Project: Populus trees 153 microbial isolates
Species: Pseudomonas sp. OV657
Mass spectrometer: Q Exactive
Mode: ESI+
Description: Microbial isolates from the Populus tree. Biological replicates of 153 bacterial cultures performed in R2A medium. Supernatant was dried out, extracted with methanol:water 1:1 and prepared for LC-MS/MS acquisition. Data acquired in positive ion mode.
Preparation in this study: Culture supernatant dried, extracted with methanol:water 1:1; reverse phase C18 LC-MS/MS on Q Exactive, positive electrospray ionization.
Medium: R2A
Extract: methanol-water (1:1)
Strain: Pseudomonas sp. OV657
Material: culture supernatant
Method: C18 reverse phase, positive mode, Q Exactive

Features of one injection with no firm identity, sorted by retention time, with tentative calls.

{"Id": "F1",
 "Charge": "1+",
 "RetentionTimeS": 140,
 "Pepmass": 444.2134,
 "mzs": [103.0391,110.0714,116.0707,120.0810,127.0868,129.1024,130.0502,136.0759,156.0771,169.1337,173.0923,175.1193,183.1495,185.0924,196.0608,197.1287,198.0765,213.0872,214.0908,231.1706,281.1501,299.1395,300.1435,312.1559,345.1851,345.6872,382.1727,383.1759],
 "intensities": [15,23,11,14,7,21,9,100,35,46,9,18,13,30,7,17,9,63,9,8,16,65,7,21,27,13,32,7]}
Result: [M+H]+ of C23H29N3O6; a weak lead is Tyr-Tyr-Val, CC(C)C(NC(=O)C(Cc1ccc(O)cc1)NC(=O)C(N)Cc1ccc(O)cc1)C(=O)O or something close to it.
Assigned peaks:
  103.0391 C4H7O3+
  110.0714 C5H8N3+
  116.0707 C5H10NO2+
  120.0810 C8H10N+
  127.0868 C6H11N2O+
  129.1024 C6H13N2O+
  130.0502 C5H8NO3+
  136.0759 C8H10NO+
  156.0771 C6H10N3O2+
  169.1337 C9H17N2O+
  173.0923 C7H13N2O3+
  183.1495 C10H19N2O+
  185.0924 C8H13N2O3+
  196.0608 C9H10NO4+
  197.1287 C10H17N2O2+
  198.0765 C9H12NO4+
  213.0872 C9H13N2O4+
  231.1706 C11H23N2O3+
  281.1501 C14H21N2O4+ (loss of C9H9NO2)
  299.1395 C17H19N2O3+ (loss of C6H11NO3)
  312.1559 C14H22N3O5+ (loss of C9H8O)
  345.1851 C22H23N3O+•
Candidates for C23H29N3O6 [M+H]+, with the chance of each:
  Tyr-Tyr-Val, CC(C)C(NC(=O)C(Cc1ccc(O)cc1)NC(=O)C(N)Cc1ccc(O)cc1)C(=O)O (51%)
  not listed (49%)

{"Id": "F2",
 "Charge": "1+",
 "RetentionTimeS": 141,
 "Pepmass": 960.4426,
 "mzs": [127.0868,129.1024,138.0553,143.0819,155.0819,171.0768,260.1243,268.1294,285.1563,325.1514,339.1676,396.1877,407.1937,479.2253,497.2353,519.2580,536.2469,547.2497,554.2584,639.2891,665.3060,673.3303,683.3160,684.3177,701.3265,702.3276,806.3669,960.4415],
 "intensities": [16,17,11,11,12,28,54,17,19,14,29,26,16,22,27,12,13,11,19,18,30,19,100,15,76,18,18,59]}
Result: Fragments with one fitting formula: 171.0768 C7H11N2O3+, 155.0819 C7H11N2O2+, 143.0819 C6H11N2O2+, 138.0553 C7H8NO2+, 129.1024 C6H13N2O+, 127.0868 C6H11N2O+. Formula: undetermined. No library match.

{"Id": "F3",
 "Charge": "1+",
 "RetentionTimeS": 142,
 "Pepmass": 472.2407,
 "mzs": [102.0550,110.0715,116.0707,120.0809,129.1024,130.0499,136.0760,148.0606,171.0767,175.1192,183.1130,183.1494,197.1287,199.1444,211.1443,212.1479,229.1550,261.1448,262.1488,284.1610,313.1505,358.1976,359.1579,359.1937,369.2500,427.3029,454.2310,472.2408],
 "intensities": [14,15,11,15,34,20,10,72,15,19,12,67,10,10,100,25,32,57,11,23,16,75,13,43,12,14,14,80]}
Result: Ion formula probably C20H34N5O8+.
Assigned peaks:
  102.0550 C4H8NO2+
  110.0715 C5H8N3+
  116.0707 C5H10NO2+
  120.0809 C8H10N+
  129.1024 C6H13N2O+
  130.0499 C5H8NO3+
  136.0760 C8H10NO+
  148.0606 C5H10NO4+
  171.0767 C7H11N2O3+
  175.1192 C6H15N4O2+
  183.1130 C9H15N2O2+
  183.1494 C10H19N2O+
  197.1287 C10H17N2O2+
  199.1444 C10H19N2O2+
  211.1443 C11H19N2O2+
  229.1550 C11H21N2O3+
  261.1448 C11H21N2O5+
  284.1610 C13H22N3O4+ (loss of C7H12N2O4)
  313.1505 C13H21N4O5+ (loss of C7H13NO3)
  358.1976 C16H28N3O6+ (loss of C4H6N2O2)
  359.1937 C15H27N4O6+ (loss of C5H7NO2)
  369.2500 C18H33N4O4+ (loss of C2HNO4)
  454.2310 C20H32N5O7+ (loss of H2O)
  472.2408 C20H34N5O8+ (precursor)

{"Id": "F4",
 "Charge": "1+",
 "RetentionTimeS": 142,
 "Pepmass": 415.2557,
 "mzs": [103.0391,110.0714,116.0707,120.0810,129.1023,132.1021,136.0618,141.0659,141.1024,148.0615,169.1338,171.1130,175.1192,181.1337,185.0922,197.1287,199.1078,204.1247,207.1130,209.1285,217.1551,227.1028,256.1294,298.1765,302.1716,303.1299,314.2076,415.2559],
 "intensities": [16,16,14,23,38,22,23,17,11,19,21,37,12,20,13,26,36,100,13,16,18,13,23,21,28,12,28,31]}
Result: Likely formula C19H34N4O6 ([M+H]+, ion C19H35N4O6+).
Assigned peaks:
  103.0391 C4H7O3+
  110.0714 C5H8N3+
  116.0707 C5H10NO2+
  120.0810 C8H10N+
  129.1023 C6H13N2O+
  132.1021 C6H14NO2+
  141.0659 C6H9N2O2+
  141.1024 C7H13N2O+
  148.0615 C5H10NO4+
  169.1338 C9H17N2O+
  171.1130 C8H15N2O2+
  175.1192 C6H15N4O2+
  181.1337 C10H17N2O+
  185.0922 C8H13N2O3+
  197.1287 C10H17N2O2+
  199.1078 C9H15N2O3+
  207.1130 C11H15N2O2+
  209.1285 C11H17N2O2+
  217.1551 C10H21N2O3+ (loss of C9H14N2O3)
  227.1028 C10H15N2O4+ (loss of C9H20N2O2)
  256.1294 C11H18N3O4+ (loss of C8H17NO2)
  298.1765 C14H24N3O4+ (loss of C5H11NO2)
  302.1716 C13H24N3O5+ (loss of C6H11NO)
  303.1299 C11H19N4O6+ (loss of C8H16)
  314.2076 C15H28N3O4+ (loss of C4H7NO2)
  415.2559 C19H35N4O6+ (precursor)

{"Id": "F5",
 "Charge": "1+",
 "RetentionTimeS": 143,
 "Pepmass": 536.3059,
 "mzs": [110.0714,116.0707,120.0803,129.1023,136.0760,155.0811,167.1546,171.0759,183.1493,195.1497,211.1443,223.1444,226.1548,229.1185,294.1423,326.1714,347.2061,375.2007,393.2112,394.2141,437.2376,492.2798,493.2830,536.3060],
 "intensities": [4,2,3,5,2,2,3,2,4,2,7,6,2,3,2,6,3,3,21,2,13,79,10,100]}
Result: Ion formula probably C24H43N5NaO7+.
Assigned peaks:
  110.0714 C5H8N3+
  129.1023 C6H13N2O+
  167.1546 C10H19N2+
  183.1493 C10H19N2O+
  211.1443 C11H19N2O2+
  223.1444 C12H19N2O2+
  229.1185 C10H17N2O4+
  326.1714 C15H24N3O5+
  393.2112 C17H30N4NaO5+ (loss of C7H13NO2)
  437.2376 C19H34N4NaO6+ (loss of C5H9NO)
  492.2798 C22H39N5NaO6+ (loss of C2H4O)
  536.3060 C24H43N5NaO7+ (precursor)

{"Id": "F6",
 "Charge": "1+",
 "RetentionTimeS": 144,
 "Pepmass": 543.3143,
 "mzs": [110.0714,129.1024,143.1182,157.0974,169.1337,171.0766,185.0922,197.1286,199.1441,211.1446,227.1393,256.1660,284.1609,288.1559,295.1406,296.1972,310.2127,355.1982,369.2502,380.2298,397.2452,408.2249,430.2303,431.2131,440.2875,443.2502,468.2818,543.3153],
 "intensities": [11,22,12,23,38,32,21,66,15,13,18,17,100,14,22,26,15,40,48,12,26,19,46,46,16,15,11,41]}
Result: Likely formula C24H42N6O8 ([M+H]+, ion C24H43N6O8+).
Assigned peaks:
  110.0714 C5H8N3+
  129.1024 C6H13N2O+
  143.1182 C7H15N2O+
  157.0974 C7H13N2O2+
  169.1337 C9H17N2O+
  171.0766 C7H11N2O3+
  185.0922 C8H13N2O3+
  197.1286 C10H17N2O2+
  199.1441 C10H19N2O2+
  211.1446 C11H19N2O2+
  227.1393 C11H19N2O3+
  256.1660 C12H22N3O3+
  284.1609 C13H22N3O4+
  288.1559 C12H22N3O5+
  295.1406 C13H19N4O4+
  296.1972 C15H26N3O3+
  310.2127 C16H28N3O3+
  355.1982 C16H27N4O5+ (loss of C8H16N2O3)
  397.2452 C19H33N4O5+ (loss of C5H10N2O3)
  408.2249 C19H30N5O5+ (loss of C5H13NO3)
  430.2303 C18H32N5O7+ (loss of C6H11NO)
  431.2131 C18H31N4O8+ (loss of C6H12N2)
  440.2875 C21H38N5O5+ (loss of C3H5NO3)
  443.2502 C20H35N4O7+ (loss of C4H8N2O)
  468.2818 C22H38N5O6+ (loss of C2H5NO2)
  543.3153 C24H43N6O8+ (precursor)

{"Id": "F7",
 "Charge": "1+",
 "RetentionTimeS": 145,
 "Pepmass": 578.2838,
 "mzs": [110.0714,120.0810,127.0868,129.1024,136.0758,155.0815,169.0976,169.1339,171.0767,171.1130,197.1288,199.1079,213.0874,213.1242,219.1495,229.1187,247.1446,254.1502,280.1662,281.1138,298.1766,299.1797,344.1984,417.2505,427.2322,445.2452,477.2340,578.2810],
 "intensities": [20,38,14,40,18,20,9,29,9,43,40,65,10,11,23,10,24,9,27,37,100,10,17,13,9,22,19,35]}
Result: Ion formula probably C27H40N5O9+. A better scan would help confirm this.
Assigned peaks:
  110.0714 C5H8N3+
  120.0810 C8H10N+
  127.0868 C6H11N2O+
  129.1024 C6H13N2O+
  136.0758 C8H10NO+
  155.0815 C7H11N2O2+
  169.0976 C8H13N2O2+
  169.1339 C9H17N2O+
  171.0767 C7H11N2O3+
  171.1130 C8H15N2O2+
  197.1288 C10H17N2O2+
  199.1079 C9H15N2O3+
  213.0874 C9H13N2O4+
  213.1242 C10H17N2O3+
  219.1495 C13H19N2O+
  229.1187 C10H17N2O4+
  247.1446 C14H19N2O2+
  254.1502 C12H20N3O3+
  280.1662 C14H22N3O3+
  281.1138 C13H17N2O5+
  298.1766 C14H24N3O4+
  417.2505 C22H33N4O4+ (loss of C5H7NO5)
  427.2322 C22H35O8+ (loss of C5H5N5O)
  477.2340 C23H33N4O7+ (loss of C4H7NO2)
  578.2810 C27H40N5O9+ (precursor)

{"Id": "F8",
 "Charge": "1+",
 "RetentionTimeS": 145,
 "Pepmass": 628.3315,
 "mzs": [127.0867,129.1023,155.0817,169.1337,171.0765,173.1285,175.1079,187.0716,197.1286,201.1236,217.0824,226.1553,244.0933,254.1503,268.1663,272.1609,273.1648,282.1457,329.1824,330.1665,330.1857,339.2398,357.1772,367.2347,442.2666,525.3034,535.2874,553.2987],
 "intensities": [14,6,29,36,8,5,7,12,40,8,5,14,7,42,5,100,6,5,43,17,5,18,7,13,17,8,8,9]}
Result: Fragments with one fitting formula: 173.1285 C8H17N2O2+, 171.0765 C7H11N2O3+, 169.1337 C9H17N2O+, 155.0817 C7H11N2O2+, 129.1023 C6H13N2O+, 127.0867 C6H11N2O+. Formula: undetermined. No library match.
